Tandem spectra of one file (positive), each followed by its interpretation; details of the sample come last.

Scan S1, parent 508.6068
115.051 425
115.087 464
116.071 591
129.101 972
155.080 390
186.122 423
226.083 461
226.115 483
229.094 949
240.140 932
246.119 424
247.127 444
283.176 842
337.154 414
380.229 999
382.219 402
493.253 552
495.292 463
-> By mass alone: 116.071 C5H10NO2+, 115.087 C5H11N2O+. Formula: undetermined. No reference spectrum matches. Eluted at 156 s.

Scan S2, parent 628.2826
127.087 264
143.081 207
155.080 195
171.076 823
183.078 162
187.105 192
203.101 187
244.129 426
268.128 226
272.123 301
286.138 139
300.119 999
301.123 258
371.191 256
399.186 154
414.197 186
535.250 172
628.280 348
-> By mass alone: 171.076 C7H11N2O3+, 127.087 C6H11N2O+. Formula: undetermined. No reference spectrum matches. Eluted at 179 s.

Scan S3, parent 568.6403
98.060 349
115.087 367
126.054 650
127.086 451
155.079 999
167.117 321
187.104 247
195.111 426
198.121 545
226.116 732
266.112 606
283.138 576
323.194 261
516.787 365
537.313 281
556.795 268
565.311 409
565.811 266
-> By mass alone: 115.087 C5H11N2O+. Formula: undetermined. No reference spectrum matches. Eluted at 172 s.

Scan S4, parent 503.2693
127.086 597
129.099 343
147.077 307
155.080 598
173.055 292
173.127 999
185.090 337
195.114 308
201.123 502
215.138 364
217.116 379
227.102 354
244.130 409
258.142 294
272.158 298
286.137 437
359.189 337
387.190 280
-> By mass alone: 173.055 C6H9N2O4+. Formula: undetermined. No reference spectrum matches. Eluted at 153 s.

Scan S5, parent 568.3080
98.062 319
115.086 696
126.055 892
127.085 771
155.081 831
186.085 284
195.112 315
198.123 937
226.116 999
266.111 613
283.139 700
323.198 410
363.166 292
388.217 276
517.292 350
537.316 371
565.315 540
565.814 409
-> By mass alone: 115.086 C5H11N2O+. Formula: undetermined. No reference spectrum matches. Eluted at 171 s.

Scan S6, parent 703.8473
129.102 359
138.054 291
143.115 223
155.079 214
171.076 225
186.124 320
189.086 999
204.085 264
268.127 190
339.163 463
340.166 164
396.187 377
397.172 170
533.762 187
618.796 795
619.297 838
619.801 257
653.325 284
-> Formula: undetermined. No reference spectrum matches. Eluted at 160 s.

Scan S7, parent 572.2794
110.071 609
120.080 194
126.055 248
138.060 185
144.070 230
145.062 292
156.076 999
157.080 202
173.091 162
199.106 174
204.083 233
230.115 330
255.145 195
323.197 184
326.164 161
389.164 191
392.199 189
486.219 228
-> By mass alone: 156.076 C6H10N3O2+, 120.080 C8H10N+. Commonly read as 120.080 (phenylalanine immonium), though other structures fit. Formula: undetermined. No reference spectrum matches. Eluted at 165 s.

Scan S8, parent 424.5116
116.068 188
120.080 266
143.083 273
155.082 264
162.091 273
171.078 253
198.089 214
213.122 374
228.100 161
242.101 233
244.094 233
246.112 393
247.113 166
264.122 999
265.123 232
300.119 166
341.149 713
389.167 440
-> Formula: undetermined. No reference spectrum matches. Eluted at 179 s.

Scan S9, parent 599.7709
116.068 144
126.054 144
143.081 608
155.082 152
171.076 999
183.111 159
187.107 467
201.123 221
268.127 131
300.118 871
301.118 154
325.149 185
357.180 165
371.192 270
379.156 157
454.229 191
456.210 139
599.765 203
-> By mass alone: 143.081 C6H11N2O2+. Formula: undetermined. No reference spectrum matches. Eluted at 179 s.

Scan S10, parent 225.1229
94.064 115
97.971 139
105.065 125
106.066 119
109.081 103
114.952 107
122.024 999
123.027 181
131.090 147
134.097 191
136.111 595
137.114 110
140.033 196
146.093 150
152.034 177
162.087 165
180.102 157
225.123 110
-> Losses from the precursor: CH3NO to 180.102. Tentative composition C11H17N2O3+. Confidence 0.76. Eluted at 159 s.

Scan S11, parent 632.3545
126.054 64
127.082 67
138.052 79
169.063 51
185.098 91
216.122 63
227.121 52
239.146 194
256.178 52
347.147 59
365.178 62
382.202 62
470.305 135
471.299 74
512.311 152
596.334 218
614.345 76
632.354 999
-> Losses from the precursor: H2O to 614.345, 2 H2O to 596.334. Formula: undetermined. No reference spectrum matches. Eluted at 147 s.

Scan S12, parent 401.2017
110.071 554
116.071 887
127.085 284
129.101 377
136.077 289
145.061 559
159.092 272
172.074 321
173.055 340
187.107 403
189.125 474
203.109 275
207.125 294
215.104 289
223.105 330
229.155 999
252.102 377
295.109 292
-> Tentative composition C17H29N4O7+. This scan alone may not settle the call. Confidence 0.69. Eluted at 154 s.

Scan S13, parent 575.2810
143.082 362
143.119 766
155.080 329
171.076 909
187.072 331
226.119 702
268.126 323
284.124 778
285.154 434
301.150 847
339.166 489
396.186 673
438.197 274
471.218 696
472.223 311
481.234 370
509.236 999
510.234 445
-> By mass alone: 143.119 C7H15N2O+. Formula: undetermined. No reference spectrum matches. Eluted at 184 s.

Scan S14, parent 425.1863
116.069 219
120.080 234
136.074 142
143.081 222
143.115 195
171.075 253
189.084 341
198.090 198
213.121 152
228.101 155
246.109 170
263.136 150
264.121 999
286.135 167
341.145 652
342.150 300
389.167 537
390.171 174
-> Losses from the precursor: 2 H2O to 389.167. By mass alone: 171.075 C7H11N2O3+, 143.081 C6H11N2O2+, 116.069 C5H10NO2+. Formula: undetermined. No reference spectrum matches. Eluted at 175 s.

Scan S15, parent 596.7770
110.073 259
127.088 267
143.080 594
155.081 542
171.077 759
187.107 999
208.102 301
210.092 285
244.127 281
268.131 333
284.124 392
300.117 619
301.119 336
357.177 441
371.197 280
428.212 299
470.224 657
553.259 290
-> Formula: undetermined. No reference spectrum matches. Eluted at 168 s.

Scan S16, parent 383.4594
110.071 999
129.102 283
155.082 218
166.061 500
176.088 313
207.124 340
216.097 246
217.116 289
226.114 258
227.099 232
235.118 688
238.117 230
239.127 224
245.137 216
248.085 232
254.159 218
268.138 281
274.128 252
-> By mass alone: 129.102 C6H13N2O+. Formula: undetermined. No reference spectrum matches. Eluted at 137 s.

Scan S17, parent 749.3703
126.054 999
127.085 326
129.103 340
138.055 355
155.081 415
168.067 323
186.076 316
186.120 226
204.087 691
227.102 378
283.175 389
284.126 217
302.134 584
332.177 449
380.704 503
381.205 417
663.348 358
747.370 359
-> By mass alone: 129.103 C6H13N2O+. Formula: undetermined. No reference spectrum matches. Eluted at 158 s.

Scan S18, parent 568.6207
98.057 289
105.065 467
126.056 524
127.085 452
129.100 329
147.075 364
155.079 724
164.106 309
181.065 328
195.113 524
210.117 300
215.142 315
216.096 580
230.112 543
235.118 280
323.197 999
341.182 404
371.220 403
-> By mass alone: 147.075 C5H11N2O3+, 105.065 C3H9N2O2+. Formula: undetermined. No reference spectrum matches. Eluted at 157 s.

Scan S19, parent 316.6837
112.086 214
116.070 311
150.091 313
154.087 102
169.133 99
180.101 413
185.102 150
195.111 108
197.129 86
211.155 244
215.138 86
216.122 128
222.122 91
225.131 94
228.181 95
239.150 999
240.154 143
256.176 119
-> By mass alone: 116.070 C5H10NO2+. Formula: undetermined. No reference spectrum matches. Eluted at 154 s.

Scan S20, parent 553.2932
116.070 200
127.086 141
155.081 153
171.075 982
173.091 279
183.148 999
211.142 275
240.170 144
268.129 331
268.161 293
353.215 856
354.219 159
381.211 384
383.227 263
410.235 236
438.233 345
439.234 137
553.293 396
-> Assigned ions: 438.233 C20H32N5O6+, 268.161 C8H22N5O5+, 268.129 C12H18N3O4+, 183.148 C10H19N2O+. Ion C25H41N6O8+, likely [M+H]+ of C25H40N6O8; structure open. Confidence 0.89. Eluted at 173 s.

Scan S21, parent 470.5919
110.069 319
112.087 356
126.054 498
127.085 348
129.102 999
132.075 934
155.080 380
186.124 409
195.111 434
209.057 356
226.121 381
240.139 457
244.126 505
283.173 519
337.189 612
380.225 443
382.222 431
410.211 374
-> Formula: undetermined. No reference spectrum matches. Eluted at 155 s.

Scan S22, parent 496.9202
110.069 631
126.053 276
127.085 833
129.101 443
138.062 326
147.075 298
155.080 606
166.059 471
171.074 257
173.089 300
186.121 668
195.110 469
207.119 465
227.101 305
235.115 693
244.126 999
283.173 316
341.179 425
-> By mass alone: 147.075 C5H11N2O3+. Formula: undetermined. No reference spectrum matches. Eluted at 148 s.

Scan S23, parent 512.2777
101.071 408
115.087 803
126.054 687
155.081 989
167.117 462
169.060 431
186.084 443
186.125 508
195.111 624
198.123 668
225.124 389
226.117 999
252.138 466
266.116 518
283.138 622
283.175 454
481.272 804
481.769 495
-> By mass alone: 115.087 C5H11N2O+, 101.071 C4H9N2O+. Formula: undetermined. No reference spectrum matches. Eluted at 158 s.

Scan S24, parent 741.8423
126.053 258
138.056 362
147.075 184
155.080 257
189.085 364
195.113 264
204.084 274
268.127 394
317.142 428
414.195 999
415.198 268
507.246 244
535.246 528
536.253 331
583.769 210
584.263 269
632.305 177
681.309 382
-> By mass alone: 147.075 C5H11N2O3+. Formula: undetermined. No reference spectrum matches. Eluted at 173 s.

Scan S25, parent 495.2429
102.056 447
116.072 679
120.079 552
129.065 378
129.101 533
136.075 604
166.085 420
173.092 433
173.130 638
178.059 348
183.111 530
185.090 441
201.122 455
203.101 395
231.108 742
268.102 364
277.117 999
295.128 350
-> Ion C23H35N4O8+, likely [M+H]+ of C23H34N4O8; structure open. This scan alone may not settle the call. Confidence 0.86. Eluted at 185 s.
Candidates for C23H34N4O8 [M+H]+, with the chance of each: CC(C)C(N)C(=O)NC(C(=O)NC(CCC(=O)O)C(=O)NC(Cc1ccccc1)C(=O)O)C(C)O (in silico) (14%); something else (86%)

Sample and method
Organisms in the study include: Homo sapiens, Rattus norvegicus
Instrument: maXis
Preparation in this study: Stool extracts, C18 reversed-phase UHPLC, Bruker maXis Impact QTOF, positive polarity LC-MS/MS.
Material: stool
Method: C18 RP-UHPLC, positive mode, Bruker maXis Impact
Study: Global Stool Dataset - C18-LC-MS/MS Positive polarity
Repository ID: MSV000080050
